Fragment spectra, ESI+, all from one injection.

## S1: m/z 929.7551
71.0854 = 0.019 [C5H11+]
81.0703 = 0.030 [C6H9+]
93.0707 = 0.028 [C7H9+]
95.0855 = 0.028 [C7H11+]
339.2918 = 0.023
340.2930 = 0.022
351.8488 = 0.021
457.2802 = 0.024
577.5187 = 0.029
579.5319 = 0.078
601.5214 = 0.039 [C39H69O4+]
603.5339 = 0.087
604.5419 = 0.109
605.5442 = 0.108 [C37H74NaO4+]
606.5419 = 0.022
627.5294 = 0.023 [C39H72NaO4+]
628.5413 = 0.119
629.5418 = 0.236
630.5499 = 0.174
645.4869 = 0.030 [C41H66NaO4+]
708.9595 = 0.025
913.2941 = 0.023
929.7570 = 1.000 [precursor]
Assignment: The ion is C59H102NaO6+. Class: Glycerolipids. Another ion of the same compound would help confirm this. Estimated probability 0.95. The spectrum may be mixed. Elutes at 14.4 min. Energy setting: 22.5.

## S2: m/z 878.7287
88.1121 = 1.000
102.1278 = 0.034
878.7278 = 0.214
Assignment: Best ion formula, uncertain: C55H98NaO6+. The selected precursor is its M+1 isotope peak. The spectrum may be mixed. Elutes at 14.0 min. Energy setting: 22.5.

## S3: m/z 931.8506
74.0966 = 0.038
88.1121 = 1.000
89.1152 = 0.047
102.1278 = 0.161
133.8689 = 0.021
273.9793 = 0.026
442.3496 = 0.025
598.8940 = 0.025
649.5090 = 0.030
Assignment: Small ions: 102.1278 C6H16N+, 88.1121 C5H14N+. Elutes at 14.2 min. Energy setting: 22.5.

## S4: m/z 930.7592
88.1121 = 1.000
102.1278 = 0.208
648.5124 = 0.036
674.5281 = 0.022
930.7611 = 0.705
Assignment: Small ions: 102.1278 C6H16N+, 88.1121 C5H14N+. The spectrum may be mixed. Elutes at 14.1 min. Energy setting: 22.5.

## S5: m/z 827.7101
91.9626 = 0.016
91.9691 = 0.042
101.8769 = 0.005
132.1321 = 0.006
293.0653 = 0.007
305.2464 = 0.007
365.8320 = 0.006
481.3453 = 0.006
523.4745 = 0.039 [C33H63O4+]
528.5023 = 0.028
541.1698 = 0.006
545.4559 = 0.054
546.2880 = 0.007
549.4874 = 0.030
551.5067 = 0.008
568.5345 = 0.090
571.4693 = 0.065 [C35H64NaO4+]
577.5208 = 0.028 [C37H69O4+]
599.5042 = 0.037 [C37H68NaO4+]
827.7096 = 1.000 [precursor]
Assignment: Best ion formula, uncertain: C51H96NaO6+. This scan alone may not settle the call. Estimated probability 0.71. Elutes at 14.2 min. Energy setting: 22.5.

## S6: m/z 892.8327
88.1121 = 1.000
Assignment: Best ion formula, uncertain: C56H110NO6+. Class: Glycerolipids. Estimated probability 0.74. Elutes at 14.2 min. Energy setting: 22.5.

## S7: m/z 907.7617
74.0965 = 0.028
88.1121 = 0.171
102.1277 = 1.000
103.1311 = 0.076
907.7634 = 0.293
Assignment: Best ion formula, uncertain: C57H102NaO6+. The selected precursor is its M+2 isotope peak. The spectrum may be mixed. Elutes at 14.3 min. Energy setting: 22.5.

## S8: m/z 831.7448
160.9573 = 0.136
175.8103 = 0.126
438.1212 = 0.168
549.4884 = 1.000 [C35H65O4+]
575.5021 = 0.660 [C37H67O4+]
577.5172 = 0.823 [C37H69O4+]
831.7411 = 0.264 [precursor]
Assignment: C53H99O6+; most likely C53H98O6 as [M+H]+. No structure assigned. Class: Glycerolipids. Estimated probability 0.89. Elutes at 14.3 min. Energy setting: 22.5.

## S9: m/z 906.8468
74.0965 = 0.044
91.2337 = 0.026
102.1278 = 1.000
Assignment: Best ion formula, uncertain: C57H112NO6+. This scan alone may not settle the call. Estimated probability 0.83. Elutes at 14.2 min. Energy setting: 22.5.

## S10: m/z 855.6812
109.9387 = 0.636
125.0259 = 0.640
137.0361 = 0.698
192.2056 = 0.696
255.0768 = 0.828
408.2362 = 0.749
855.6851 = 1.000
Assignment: Best ion formula, uncertain: C52H96KO6+. Another ion of the same compound would help confirm this. Much of the strong signal is not assigned to this ion. Elutes at 14.0 min. Energy setting: 22.5.

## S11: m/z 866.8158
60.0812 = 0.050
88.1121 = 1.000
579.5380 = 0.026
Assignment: Best ion formula, uncertain: C54H108NO6+. Estimated probability 0.72. Elutes at 14.2 min. Energy setting: 22.5.

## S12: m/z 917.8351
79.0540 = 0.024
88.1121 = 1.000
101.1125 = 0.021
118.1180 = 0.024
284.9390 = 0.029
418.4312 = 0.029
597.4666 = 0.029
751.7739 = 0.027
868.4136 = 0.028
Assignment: Best ion formula, uncertain: C58H110NO6+. The selected precursor is its M+1 isotope peak. Estimated probability 0.79. Elutes at 14.3 min. Energy setting: 22.5.

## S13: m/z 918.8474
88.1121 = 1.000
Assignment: Best ion formula, uncertain: C58H112NO6+. This scan alone may not settle the call. Estimated probability 0.82. Elutes at 14.2 min. Energy setting: 22.5.

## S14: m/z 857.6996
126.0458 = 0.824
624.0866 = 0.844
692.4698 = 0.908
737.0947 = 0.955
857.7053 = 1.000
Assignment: The ion is C52H98KO6+. Another ion of the same compound would help confirm this. Much of the strong signal is not assigned to this ion. Elutes at 14.4 min. Energy setting: 22.5.

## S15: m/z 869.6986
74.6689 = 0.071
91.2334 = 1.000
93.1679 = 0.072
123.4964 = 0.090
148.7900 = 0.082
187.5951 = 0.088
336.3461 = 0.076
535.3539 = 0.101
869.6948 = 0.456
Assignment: Best ion formula, uncertain: C53H98KO6+. Another ion of the same compound would help confirm this. Much of the strong signal is not assigned to this ion. Elutes at 14.2 min. Energy setting: 22.5.

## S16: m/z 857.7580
184.0418 = 0.154
575.5027 = 1.000 [C37H67O4+]
582.5940 = 0.186
603.5363 = 0.324 [C39H71O4+]
Assignment: C55H101O6+; most likely C55H100O6 as [M+H]+. No structure assigned. Class: Glycerolipids. Estimated probability 0.82. Elutes at 14.3 min. Energy setting: 22.5.

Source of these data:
Source: Homo sapiens
MS platform: Thermo Q Exactive Orbitrap
Strain: HepG2
Material: HepG2 cells
Treatment: desaturase inhibitor
Method: Reversed phase; Acquity CSH C18 (100 x 2.1mm, 1.7um)
Time: 24 h
Study: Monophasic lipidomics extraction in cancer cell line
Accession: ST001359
